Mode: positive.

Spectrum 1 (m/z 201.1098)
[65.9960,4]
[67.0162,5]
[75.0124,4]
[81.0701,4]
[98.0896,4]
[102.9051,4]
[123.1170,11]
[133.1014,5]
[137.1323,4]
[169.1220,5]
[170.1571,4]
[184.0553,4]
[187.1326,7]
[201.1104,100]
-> Ion formula probably C8H18NaO4+. The call may need more than this one scan. Retention time: 29.3 min.

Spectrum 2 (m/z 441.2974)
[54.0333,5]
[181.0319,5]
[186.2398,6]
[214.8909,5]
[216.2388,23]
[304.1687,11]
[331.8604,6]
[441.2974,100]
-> The ion is C26H42NaO4+. Another ion of the same compound would help confirm this. Retention time: 29.3 min.

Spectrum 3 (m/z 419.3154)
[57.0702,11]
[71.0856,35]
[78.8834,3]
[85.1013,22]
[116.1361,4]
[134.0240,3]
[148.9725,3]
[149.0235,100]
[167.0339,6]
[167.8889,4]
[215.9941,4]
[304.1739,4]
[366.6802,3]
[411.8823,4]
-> Ranked ion formulas (unconfirmed): C26H43O4+ (56% of fragment height). If right, neutral C26H42O4, [M+H]+. If C26H43O4+: fragment formulas: 167.0339 C8H7O4+, 149.0235 C8H5O3+, 85.1013 C6H13+, 71.0856 C5H11+, 57.0702 C4H9+. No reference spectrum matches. Retention time: 29.3 min.

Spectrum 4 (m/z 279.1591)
[149.0235,100] (C8H5O3+)
[215.1753,36]
[279.1572,13] (C16H23O4+ (precursor))
-> Ion C16H23O4+, likely [M+H]+ of C16H22O4; structure open. Class: Benzene and substituted derivatives. This scan alone may not settle the call. Estimated probability 0.89. Retention time: 29.5 min.
Candidates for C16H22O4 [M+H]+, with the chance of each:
  Dibutyl phthalate, CCCCOC(=O)c1ccccc1C(=O)OCCCC, p=0.42
  Diisobutyl phthalate, CC(C)COC(=O)c1ccccc1C(=O)OCC(C)C, p=0.09
  Octyl hydrogen phthalate, CCCCCCCCOC(=O)c1ccccc1C(=O)O, p=0.04
  something else, p=0.45

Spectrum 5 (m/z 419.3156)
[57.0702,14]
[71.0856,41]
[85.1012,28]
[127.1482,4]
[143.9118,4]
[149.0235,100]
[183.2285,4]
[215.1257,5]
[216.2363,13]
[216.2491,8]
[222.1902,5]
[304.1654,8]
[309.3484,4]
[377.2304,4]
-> Ranked ion formulas (unconfirmed): C26H43O4+ (56% of fragment height). If right, neutral C26H42O4, [M+H]+. If C26H43O4+: main product ions: 149.0235 C8H5O3+, 127.1482 C9H19+, 85.1012 C6H13+, 71.0856 C5H11+, 57.0702 C4H9+. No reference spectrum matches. Retention time: 29.7 min.

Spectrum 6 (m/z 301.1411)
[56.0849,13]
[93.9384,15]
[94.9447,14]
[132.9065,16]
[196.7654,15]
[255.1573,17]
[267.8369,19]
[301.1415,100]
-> Ion formula probably C16H22NaO4+. Another ion of the same compound would help confirm this. Retention time: 29.7 min.

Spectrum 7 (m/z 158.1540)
[69.9054,5]
[102.0914,16] (C5H12NO+ (C4H8 lost))
[158.1541,100] (C9H20NO+ (precursor))
-> Ion C9H20NO+, likely [M+H]+ of C9H19NO; structure open. This scan alone may not settle the call. Estimated probability 0.85. Retention time: 29.8 min.

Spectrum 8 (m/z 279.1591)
[57.0701,7] (C4H9+)
[149.0234,100] (C8H5O3+)
[159.0458,4]
[162.9300,4]
[279.1567,11] (C16H23O4+ (precursor))
-> Ion C16H23O4+, likely [M+H]+ of C16H22O4; structure open. Class: Benzene and substituted derivatives. Estimated probability 0.88. Retention time: 29.8 min.
Candidates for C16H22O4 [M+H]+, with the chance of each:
  Dibutyl phthalate, CCCCOC(=O)c1ccccc1C(=O)OCCCC, p=0.30
  Diisobutyl phthalate, CC(C)COC(=O)c1ccccc1C(=O)OCC(C)C, p=0.19
  Octyl hydrogen phthalate, CCCCCCCCOC(=O)c1ccccc1C(=O)O, p=0.05
  2-(2-methylheptoxycarbonyl)benzoic acid, CCCCCC(C)COC(=O)c1ccccc1C(=O)O, p=0.03
  something else, p=0.43

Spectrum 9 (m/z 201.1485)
[60.9601,24]
[71.9834,26]
[95.0856,32] (C7H11+)
[102.0607,25]
[123.1168,100] (C9H15+ (C2H6O3 lost))
[141.1281,26] (C9H17O+ (C2H4O2 lost))
[151.0754,38]
[161.8019,30]
[201.1475,36] (C11H21O3+ (precursor))
-> Ion C11H21O3+, likely [M+H]+ of C11H20O3; structure open. Estimated probability 0.81. Retention time: 29.9 min.
Candidates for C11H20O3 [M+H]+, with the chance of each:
  Clarycet, CCCC1CC(C)(OC(C)=O)CCO1, p=0.06
  something else, p=0.94

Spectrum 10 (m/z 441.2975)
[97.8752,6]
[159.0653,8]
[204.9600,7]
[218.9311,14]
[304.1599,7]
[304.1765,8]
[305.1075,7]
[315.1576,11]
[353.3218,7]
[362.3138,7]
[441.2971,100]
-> The ion is C26H42NaO4+. Another ion of the same compound would help confirm this. Retention time: 30.0 min.

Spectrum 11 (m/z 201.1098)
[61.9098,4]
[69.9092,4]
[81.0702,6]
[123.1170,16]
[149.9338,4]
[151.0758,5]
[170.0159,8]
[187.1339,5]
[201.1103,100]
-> Ion formula probably C8H18NaO4+. The call may need more than this one scan. Retention time: 30.0 min.

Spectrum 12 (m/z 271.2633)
[71.0856,15] (C5H11+)
[87.8661,7]
[117.0913,10] (C6H13O2+)
[177.9279,8]
[271.2633,100] (C17H35O2+ (precursor))
-> Ion C17H35O2+, likely [M+H]+ of C17H34O2; structure open. Class: Fatty Acyls. Estimated probability 0.78. Retention time: 30.1 min.
Candidates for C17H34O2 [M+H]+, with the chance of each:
  Methyl hexadecanoate, CCCCCCCCCCCCCCCC(=O)OC, p=0.26
  undecan-4-yl hexanoate, CCCCCCCC(CCC)OC(=O)CCCCC, p=0.05
  undecan-6-yl hexanoate, CCCCCC(=O)OC(CCCCC)CCCCC, p=0.04
  undecan-5-yl hexanoate, CCCCCCC(CCCC)OC(=O)CCCCC, p=0.04
  undecan-3-yl hexanoate, CCCCCCCCC(CC)OC(=O)CCCCC, p=0.03
  something else, p=0.58

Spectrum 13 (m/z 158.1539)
[70.0844,5]
[102.0915,13] (C5H12NO+ (C4H8 lost))
[158.1541,100] (C9H20NO+ (precursor))
-> Ion C9H20NO+, likely [M+H]+ of C9H19NO; structure open. This scan alone may not settle the call. Estimated probability 0.84. Retention time: 30.2 min.

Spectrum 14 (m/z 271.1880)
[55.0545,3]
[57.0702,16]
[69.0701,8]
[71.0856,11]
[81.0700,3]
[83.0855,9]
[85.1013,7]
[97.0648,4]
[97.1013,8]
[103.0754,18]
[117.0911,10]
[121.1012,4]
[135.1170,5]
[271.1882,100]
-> Fragments with one fitting formula: 117.0911 C6H13O2+, 103.0754 C5H11O2+, 85.1013 C6H13+, 71.0856 C5H11+, 69.0701 C5H9+, 57.0702 C4H9+, 55.0545 C4H7+. Ranked ion formulas (unconfirmed): C13H28NaO4+ (100% of fragment height). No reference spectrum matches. Retention time: 30.2 min.

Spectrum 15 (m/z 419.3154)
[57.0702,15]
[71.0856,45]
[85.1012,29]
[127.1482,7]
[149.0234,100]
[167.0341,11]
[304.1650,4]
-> Ranked ion formulas (unconfirmed): C26H43O4+ (70% of fragment height). If C26H43O4+: assigned ions: 167.0341 C8H7O4+, 149.0234 C8H5O3+, 127.1482 C9H19+, 85.1012 C6H13+, 71.0856 C5H11+, 57.0702 C4H9+. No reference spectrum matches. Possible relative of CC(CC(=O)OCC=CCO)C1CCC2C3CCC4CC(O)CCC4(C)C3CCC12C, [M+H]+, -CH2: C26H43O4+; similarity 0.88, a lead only. Retention time: 30.4 min.

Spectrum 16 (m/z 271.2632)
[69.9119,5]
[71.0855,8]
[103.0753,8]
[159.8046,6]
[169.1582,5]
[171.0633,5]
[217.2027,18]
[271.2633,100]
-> Ion C17H35O2+, likely [M+H]+ of C17H34O2; structure open. Retention time: 30.5 min.

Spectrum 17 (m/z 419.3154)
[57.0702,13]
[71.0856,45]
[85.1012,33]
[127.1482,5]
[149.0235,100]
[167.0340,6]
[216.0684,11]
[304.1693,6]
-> Ranked ion formulas (unconfirmed): C26H43O4+ (72% of fragment height). If C26H43O4+: peaks explained: 167.0340 C8H7O4+, 149.0235 C8H5O3+, 127.1482 C9H19+, 85.1012 C6H13+, 71.0856 C5H11+, 57.0702 C4H9+. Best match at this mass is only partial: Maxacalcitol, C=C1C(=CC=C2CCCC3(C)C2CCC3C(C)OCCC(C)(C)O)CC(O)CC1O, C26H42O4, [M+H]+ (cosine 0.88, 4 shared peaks). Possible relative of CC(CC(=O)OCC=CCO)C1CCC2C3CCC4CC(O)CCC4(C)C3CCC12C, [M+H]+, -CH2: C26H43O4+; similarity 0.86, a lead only. Retention time: 30.7 min.

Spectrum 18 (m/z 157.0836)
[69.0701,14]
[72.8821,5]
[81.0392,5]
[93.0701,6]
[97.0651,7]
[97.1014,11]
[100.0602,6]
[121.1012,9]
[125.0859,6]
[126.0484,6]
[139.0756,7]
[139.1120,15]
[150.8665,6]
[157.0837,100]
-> Ion formula probably C6H14NaO3+. The call may need more than this one scan. Retention time: 30.9 min.

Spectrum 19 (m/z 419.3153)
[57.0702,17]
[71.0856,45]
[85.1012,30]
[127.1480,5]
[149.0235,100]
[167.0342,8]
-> Ranked ion formulas (unconfirmed): C26H43O4+ (65% of fragment height). If right, neutral C26H42O4, [M+H]+. If C26H43O4+: fragment formulas: 167.0342 C8H7O4+, 149.0235 C8H5O3+, 127.1480 C9H19+, 85.1012 C6H13+, 71.0856 C5H11+, 57.0702 C4H9+. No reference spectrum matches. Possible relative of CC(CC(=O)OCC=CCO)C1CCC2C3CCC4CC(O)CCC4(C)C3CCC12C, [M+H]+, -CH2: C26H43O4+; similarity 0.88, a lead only. Retention time: 31.4 min.

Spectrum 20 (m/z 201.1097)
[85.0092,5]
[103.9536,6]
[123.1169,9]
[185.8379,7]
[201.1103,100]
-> Ion formula probably C8H18NaO4+. This scan alone may not settle the call. Retention time: 31.8 min.

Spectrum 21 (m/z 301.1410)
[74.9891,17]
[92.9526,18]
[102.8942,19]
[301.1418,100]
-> The ion is C16H22NaO4+. Another ion of the same compound would help confirm this. Retention time: 31.8 min.

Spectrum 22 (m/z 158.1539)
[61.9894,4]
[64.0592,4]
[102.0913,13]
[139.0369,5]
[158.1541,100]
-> Ion C9H20NO+, likely [M+H]+ of C9H19NO; structure open. Retention time: 32.0 min.

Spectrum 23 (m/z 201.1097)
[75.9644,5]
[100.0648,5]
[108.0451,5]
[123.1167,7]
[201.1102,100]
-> Ion formula probably C8H18NaO4+. This scan alone may not settle the call. Retention time: 32.2 min.

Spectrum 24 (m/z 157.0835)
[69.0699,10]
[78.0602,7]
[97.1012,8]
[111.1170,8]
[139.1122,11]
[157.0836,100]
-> Ion formula probably C6H14NaO3+. The call may need more than this one scan. Retention time: 32.3 min.

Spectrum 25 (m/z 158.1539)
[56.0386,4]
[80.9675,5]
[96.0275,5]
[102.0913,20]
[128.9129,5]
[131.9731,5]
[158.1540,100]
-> Ion C9H20NO+, likely [M+H]+ of C9H19NO; structure open. Retention time: 32.3 min.

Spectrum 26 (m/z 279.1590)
[57.0702,5] (C4H9+)
[60.0363,4]
[70.9685,4]
[84.0187,5]
[97.9612,4]
[98.0508,5]
[149.0235,100] (C8H5O3+)
[209.8801,5]
[216.7872,15]
[279.1571,13] (C16H23O4+ (precursor))
-> Tentatively Diisobutyl phthalate, CC(C)COC(=O)c1ccccc1C(=O)OCC(C)C or a related isomer (C16H22O4, [M+H]+). Class: Benzene and substituted derivatives. Estimated probability 0.52. Retention time: 32.4 min.
Candidates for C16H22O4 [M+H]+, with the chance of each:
  Dibutyl phthalate, CCCCOC(=O)c1ccccc1C(=O)OCCCC, p=0.30
  Diisobutyl phthalate, CC(C)COC(=O)c1ccccc1C(=O)OCC(C)C, p=0.16
  Octyl hydrogen phthalate, CCCCCCCCOC(=O)c1ccccc1C(=O)O, p=0.03
  something else, p=0.51

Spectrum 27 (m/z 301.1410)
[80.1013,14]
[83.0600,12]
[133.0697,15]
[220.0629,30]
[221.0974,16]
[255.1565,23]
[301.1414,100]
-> The ion is C16H22NaO4+. Another ion of the same compound would help confirm this. Retention time: 32.6 min.

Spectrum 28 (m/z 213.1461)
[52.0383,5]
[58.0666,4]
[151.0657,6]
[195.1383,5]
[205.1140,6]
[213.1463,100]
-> The ion is C10H22NaO3+. Another ion of the same compound would help confirm this. Retention time: 32.7 min.

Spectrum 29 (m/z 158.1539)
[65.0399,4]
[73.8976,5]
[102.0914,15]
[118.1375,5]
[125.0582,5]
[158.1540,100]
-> Ion C9H20NO+, likely [M+H]+ of C9H19NO; structure open. Retention time: 32.7 min.

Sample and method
Listed for the study as a whole: Synechococcus, environmental samples
MS platform: Q Exactive HF
Study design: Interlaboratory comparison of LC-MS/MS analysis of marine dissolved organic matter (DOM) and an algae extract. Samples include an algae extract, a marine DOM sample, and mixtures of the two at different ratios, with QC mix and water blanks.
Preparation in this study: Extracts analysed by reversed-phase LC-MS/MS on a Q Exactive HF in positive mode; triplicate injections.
Sample metadata: method: positive mode LC-MS/MS, Q Exactive HF
Project: DOM Interlab-LCMS 2021 - Lab24
Accession: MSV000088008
